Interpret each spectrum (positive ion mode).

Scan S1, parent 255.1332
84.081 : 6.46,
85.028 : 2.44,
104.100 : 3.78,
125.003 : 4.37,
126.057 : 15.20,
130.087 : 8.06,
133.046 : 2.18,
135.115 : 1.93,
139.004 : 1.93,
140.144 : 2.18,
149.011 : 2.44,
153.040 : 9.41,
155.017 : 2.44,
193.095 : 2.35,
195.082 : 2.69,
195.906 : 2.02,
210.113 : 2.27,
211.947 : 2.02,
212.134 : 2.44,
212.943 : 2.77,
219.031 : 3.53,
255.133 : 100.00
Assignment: Tentative composition C12H19N2O4+. This scan alone may not settle the call. Observed at 0.5 min.

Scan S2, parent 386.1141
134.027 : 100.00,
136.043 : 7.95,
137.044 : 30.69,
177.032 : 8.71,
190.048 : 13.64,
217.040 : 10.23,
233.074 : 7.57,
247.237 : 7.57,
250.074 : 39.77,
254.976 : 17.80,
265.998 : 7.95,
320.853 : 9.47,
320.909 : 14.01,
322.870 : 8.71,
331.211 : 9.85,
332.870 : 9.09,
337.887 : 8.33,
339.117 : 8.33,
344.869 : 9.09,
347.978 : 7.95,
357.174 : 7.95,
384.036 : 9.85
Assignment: Tentatively NC(CCSCC1OC(n2cnc3c(O)ncnc32)C(O)C1O)C(=O)O (C14H19N5O6S, [M+H]+). (p = 0.68). Observed at 1.0 min.
Candidates for C14H19N5O6S [M+H]+, with the chance of each: NC(CCSCC1OC(n2cnc3c(O)ncnc32)C(O)C1O)C(=O)O: 68%; something else: 32%
Peaks: m/z 134.027 C4H8NO2S+; m/z 136.043 C4H10NO2S+; m/z 233.074 C12H13N2OS+

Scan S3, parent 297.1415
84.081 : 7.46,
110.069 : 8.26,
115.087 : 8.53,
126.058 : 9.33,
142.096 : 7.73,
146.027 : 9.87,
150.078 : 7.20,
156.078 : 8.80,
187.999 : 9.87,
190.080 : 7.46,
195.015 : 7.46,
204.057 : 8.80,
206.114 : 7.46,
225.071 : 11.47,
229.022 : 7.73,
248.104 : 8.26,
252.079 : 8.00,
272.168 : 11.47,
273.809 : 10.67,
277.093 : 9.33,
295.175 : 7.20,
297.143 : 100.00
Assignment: Tentative composition C12H22N2NaO5+. Another ion of the same compound would help confirm this. Observed at 1.8 min.

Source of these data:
Sample origin: Mus musculus
MS platform: maXis
Study design: Untargeted metabolomics of mouse tissues (feces, cecum, small and fetal intestine, placenta, brain) in a murine model of autism. Dams were given Streptococcus or saline, and PIC or saline control treatments, and offspring and maternal samples were profiled.
Preparation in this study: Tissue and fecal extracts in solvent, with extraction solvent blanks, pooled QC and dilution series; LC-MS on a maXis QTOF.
Study: CalTech murine model autism study
